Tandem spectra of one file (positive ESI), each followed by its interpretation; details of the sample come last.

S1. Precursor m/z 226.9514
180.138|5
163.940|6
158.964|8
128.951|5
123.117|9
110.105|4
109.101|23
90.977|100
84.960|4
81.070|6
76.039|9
Reads as inorganic or metal-containing ion. Confidence 0.80. tR 2.5 min.

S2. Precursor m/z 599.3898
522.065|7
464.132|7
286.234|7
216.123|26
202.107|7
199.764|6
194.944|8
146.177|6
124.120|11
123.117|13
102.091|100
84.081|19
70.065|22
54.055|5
Candidate ion formulas, none certain: C31H55N2O9+ (59% of fragment height). Assuming C31H55N2O9+: main product ions: 216.123 C10H18NO4+, 202.107 C9H16NO4+, 123.117 C9H15+, 102.091 C5H12NO+, 84.081 C5H10N+, 70.065 C4H8N+. tR 2.5 min.

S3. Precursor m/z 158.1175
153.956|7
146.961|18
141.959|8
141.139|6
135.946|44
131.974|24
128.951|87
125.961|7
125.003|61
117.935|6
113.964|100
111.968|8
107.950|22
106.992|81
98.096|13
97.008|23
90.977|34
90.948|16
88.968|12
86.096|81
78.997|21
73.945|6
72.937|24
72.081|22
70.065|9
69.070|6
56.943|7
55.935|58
Composition C8H16NO2+; not identified further. Possibly formed in the source. Much of the strong signal is not assigned to this ion. tR 2.6 min.

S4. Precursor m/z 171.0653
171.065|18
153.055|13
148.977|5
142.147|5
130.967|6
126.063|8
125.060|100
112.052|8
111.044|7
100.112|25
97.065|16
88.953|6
[M+H]+ of C8H10O4; a weak lead is Penicillic acid, C=C(C)C(=O)C(=CC(=O)O)OC or something close to it. Confidence 0.53. tR 2.4 min.
Candidates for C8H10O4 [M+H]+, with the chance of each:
  Penicillic acid, C=C(C)C(=O)C(=CC(=O)O)OC: 0.36
  5-hydroxy-4-methoxy-5-prop-1-en-2-ylfuran-2-one, C=C(C)C1(O)OC(=O)C=C1OC: 0.10
  2-methoxy-4-methyl-3-oxocyclopentene-1-carboxylic acid, COC1=C(C(=O)O)CC(C)C1=O: 0.05
  Aspersclerotiorone G, C=C(OC)C1(O)OC(=O)C=C1C: 0.04
  not listed: 0.45
Fragment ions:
  m/z 97.065 C6H9O+ (loss of C2H2O3)
  m/z 111.044 C6H7O2+ (loss of C2H4O2)
  m/z 125.060 C7H9O2+ (loss of CH2O2)
  m/z 153.055 C8H9O3+ (loss of H2O)
  m/z 171.065 precursor

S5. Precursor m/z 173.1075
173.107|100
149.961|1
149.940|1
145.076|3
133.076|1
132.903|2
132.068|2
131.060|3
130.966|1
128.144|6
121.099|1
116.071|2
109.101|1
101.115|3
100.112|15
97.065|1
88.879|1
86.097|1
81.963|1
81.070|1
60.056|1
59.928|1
Best ion formula, uncertain: C11H13N2+. This spectrum alone may not be enough to confirm it. tR 2.5 min.

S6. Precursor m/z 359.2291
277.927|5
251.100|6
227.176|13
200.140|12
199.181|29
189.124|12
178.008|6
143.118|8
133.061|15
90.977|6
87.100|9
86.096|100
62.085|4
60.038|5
[M+H]+ of C16H30N4O5; a weak lead is Ile-Leu-Asn, CCC(C)C(N)C(=O)NC(CC(C)C)C(=O)NC(CC(N)=O)C(=O)O or something close to it. Class: Polypeptides. Confidence 0.50. tR 2.5 min.
Candidates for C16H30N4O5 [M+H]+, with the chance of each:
  Ile-Leu-Asn, CCC(C)C(N)C(=O)NC(CC(C)C)C(=O)NC(CC(N)=O)C(=O)O: 0.10
  Leu-Leu-Asn, CC(C)CC(N)C(=O)NC(CC(C)C)C(=O)NC(CC(N)=O)C(=O)O: 0.06
  Leu-Ile-Asn, CCC(C)C(NC(=O)C(N)CC(C)C)C(=O)NC(CC(N)=O)C(=O)O: 0.05
  Ile-Ile-Asn, CCC(C)C(N)C(=O)NC(C(=O)NC(CC(N)=O)C(=O)O)C(C)CC: 0.05
  not listed: 0.74
Fragment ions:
  m/z 86.096 C5H12N+
  m/z 133.061 C4H9N2O3+
  m/z 143.118 C7H15N2O+
  m/z 189.124 C8H17N2O3+
  m/z 199.181 C11H23N2O+
  m/z 200.140 C9H18N3O2+
  m/z 227.176 C12H23N2O2+

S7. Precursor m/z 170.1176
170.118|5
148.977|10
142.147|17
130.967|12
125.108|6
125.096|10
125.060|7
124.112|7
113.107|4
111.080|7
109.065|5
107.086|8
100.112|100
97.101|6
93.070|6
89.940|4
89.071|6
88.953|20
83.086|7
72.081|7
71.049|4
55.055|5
C9H16NO2+; most likely C9H15NO2 as [M+H]+. No structure assigned. Confidence 0.79. tR 2.5 min.
Fragment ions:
  m/z 55.055 C4H7+
  m/z 71.049 C4H7O+ (loss of C5H9NO)
  m/z 72.081 C4H10N+ (loss of C5H6O2)
  m/z 83.086 C6H11+ (loss of C3H5NO2)
  m/z 93.070 C7H9+ (loss of C2H7NO2)
  m/z 97.101 C7H13+ (loss of C2H3NO2)
  m/z 100.112 C6H14N+ (loss of C3H2O2)
  m/z 107.086 C8H11+ (loss of CH5NO2)
  m/z 109.065 C7H9O+ (loss of C2H7NO)
  m/z 111.080 C7H11O+ (loss of C2H5NO)
  m/z 124.112 C8H14N+ (loss of CH2O2)
  m/z 125.060 C7H9O2+ (loss of C2H7N)
  m/z 125.096 C8H13O+ (loss of CH3NO)
  m/z 170.118 precursor

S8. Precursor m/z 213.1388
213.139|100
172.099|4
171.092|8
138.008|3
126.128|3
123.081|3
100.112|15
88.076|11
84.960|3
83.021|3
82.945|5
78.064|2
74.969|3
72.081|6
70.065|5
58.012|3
Best ion formula, uncertain: C14H17N2+. This scan alone may not settle the call. tR 2.9 min.

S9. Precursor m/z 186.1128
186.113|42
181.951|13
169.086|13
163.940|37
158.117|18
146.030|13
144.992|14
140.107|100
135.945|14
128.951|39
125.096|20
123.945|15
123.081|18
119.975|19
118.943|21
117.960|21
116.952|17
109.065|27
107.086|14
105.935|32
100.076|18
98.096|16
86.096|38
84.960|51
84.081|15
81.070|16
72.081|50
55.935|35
C9H16NO3+; most likely C9H15NO3 as [M+H]+. No structure assigned. Class: Carboxylic acids and derivatives. Confidence 0.79. tR 2.5 min.
Fragment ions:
  m/z 72.081 C4H10N+
  m/z 81.070 C6H9+
  m/z 84.081 C5H10N+
  m/z 86.096 C5H12N+
  m/z 98.096 C6H12N+ (loss of C3H4O3)
  m/z 100.076 C5H10NO+ (loss of C4H6O2)
  m/z 107.086 C8H11+ (loss of CH5NO3)
  m/z 109.065 C7H9O+ (loss of C2H7NO2)
  m/z 123.081 C8H11O+ (loss of CH5NO2)
  m/z 125.096 C8H13O+ (loss of CH3NO2)
  m/z 140.107 C8H14NO+ (loss of CH2O2)
  m/z 158.117 C8H16NO2+ (loss of CO)
  m/z 169.086 C9H13O3+ (loss of NH3)
  m/z 186.113 precursor

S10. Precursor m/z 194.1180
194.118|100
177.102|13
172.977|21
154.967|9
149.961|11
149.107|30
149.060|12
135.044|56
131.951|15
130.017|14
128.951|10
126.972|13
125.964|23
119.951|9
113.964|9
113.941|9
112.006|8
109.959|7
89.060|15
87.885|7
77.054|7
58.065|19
Composition C11H16NO2+; not identified further. This scan alone may not settle the call. tR 2.4 min.

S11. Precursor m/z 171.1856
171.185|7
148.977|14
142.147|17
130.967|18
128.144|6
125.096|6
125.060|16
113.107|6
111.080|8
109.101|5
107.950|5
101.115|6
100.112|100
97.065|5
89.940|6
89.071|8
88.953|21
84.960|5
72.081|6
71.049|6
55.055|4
C10H23N2+; most likely C10H22N2 as [M+H]+. No structure assigned. Confidence 0.85. tR 2.5 min.
Fragment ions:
  m/z 55.055 C4H7+
  m/z 72.081 C4H10N+ (loss of C6H13N)
  m/z 100.112 C6H14N+ (loss of C4H9N)
  m/z 113.107 C6H13N2+ (loss of C4H10)
  m/z 128.144 C8H18N+ (loss of C2H5N)
  m/z 171.185 precursor

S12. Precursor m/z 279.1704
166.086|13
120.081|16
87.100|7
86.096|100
[M+H]+ of C15H22N2O3; a weak lead is H-Leu-Phe-OH, CC(C)CC(N)C(=O)NC(Cc1ccccc1)C(=O)O or something close to it. Class: Carboxylic acids and derivatives. Confidence 0.52. tR 2.6 min.
Candidates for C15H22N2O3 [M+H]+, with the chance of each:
  H-Leu-Phe-OH, CC(C)CC(N)C(=O)NC(Cc1ccccc1)C(=O)O: 0.52
  H-Ile-Phe, CCC(C)C(N)C(=O)NC(Cc1ccccc1)C(=O)O: 0.06
  not listed: 0.42
Fragment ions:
  m/z 86.096 C5H12N+
  m/z 120.081 C8H10N+
  m/z 166.086 C9H12NO2+

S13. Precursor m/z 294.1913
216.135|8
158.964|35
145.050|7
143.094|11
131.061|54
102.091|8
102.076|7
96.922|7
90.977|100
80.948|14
Reads as inorganic or metal-containing ion. This scan alone may not settle the call. Confidence 0.78. tR 2.8 min.

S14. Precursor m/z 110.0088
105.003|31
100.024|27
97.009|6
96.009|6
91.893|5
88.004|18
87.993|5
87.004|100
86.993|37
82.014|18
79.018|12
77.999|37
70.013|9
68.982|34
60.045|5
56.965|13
Likely magnesium adduct ion: MgC3H4NO2+. Confidence 0.96. tR 2.9 min.

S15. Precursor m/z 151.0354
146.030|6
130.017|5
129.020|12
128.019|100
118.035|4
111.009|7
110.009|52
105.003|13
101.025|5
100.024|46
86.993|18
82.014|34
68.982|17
Likely magnesium adduct ion: MgC5H7N2O2+. Confidence 0.79. tR 2.7 min.

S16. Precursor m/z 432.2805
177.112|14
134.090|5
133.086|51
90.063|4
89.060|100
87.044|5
[M+NH4]+ of C18H38O10, probably Nonaethylene glycol, OCCOCCOCCOCCOCCOCCOCCOCCOCCO. Confidence 0.86. tR 2.5 min.
Candidates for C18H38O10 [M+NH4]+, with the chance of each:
  Nonaethylene glycol, OCCOCCOCCOCCOCCOCCOCCOCCOCCO: 0.86
  not listed: 0.14
Fragment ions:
  m/z 87.044 C4H7O2+
  m/z 89.060 C4H9O2+
  m/z 133.086 C6H13O3+
  m/z 177.112 C8H17O4+

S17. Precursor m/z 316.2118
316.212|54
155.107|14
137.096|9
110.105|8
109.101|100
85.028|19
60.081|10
A weak lead: CAR 9:1;O, C16H29NO5, [M+H]+. Confidence 0.56. tR 2.5 min.
Fragment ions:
  m/z 60.081 C3H10N+
  m/z 85.028 C4H5O2+
  m/z 109.101 C8H13+
  m/z 137.096 C9H13O+
  m/z 155.107 C9H15O2+
  m/z 316.212 precursor

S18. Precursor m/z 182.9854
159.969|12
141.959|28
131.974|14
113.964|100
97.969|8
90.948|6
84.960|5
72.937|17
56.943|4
Reads as inorganic or metal-containing ion. Confidence 0.80. tR 2.7 min.

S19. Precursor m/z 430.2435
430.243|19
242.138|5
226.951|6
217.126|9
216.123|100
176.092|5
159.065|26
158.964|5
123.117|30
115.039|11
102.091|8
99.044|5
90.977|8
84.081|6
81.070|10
[M+H]+ of C21H35NO8, probably COC(=O)CCC(=O)OCCN1C(C)(C)CC(OC(=O)CCC(=O)OC)CC1(C)C. Class: Carboxylic acids and derivatives. Confidence 0.78. tR 2.9 min.
Candidates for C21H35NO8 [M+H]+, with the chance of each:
  COC(=O)CCC(=O)OCCN1C(C)(C)CC(OC(=O)CCC(=O)OC)CC1(C)C: 0.78
  not listed: 0.22
Fragment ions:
  m/z 81.070 C6H9+
  m/z 84.081 C5H10N+ tetrahydropyridinium (piperidine type)
  m/z 99.044 C5H7O2+
  m/z 102.091 C5H12NO+
  m/z 115.039 C5H7O3+
  m/z 123.117 C9H15+
  m/z 159.065 C7H11O4+
  m/z 176.092 C7H14NO4+
  m/z 216.123 C10H18NO4+
  m/z 242.138 C12H20NO4+
  m/z 430.243 precursor

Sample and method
Species: Mus sp.
Instrument: Q Exactive
Material: small intestine lumen contents
Study: Mice GI lumen contents
MassIVE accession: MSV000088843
